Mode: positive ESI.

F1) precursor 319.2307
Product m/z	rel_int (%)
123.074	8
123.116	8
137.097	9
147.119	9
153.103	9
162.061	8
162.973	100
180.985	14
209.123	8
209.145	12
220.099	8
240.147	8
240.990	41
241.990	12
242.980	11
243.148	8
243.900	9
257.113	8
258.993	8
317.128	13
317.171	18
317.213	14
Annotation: Ion formula probably C20H31O3+. A better scan would help confirm this. Much of the strong signal is not assigned to this ion. Retention time: 3.5 min.

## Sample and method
Organism or sample type: Cyanobacteria
MS platform: maXis
Study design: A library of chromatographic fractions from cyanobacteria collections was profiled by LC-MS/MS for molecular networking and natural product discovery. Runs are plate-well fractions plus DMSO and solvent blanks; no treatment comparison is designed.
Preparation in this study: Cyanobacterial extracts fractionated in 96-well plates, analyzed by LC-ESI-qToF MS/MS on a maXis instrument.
Method: LC-ESI-qToF MS/MS, maXis
Title: Cyanobacteria
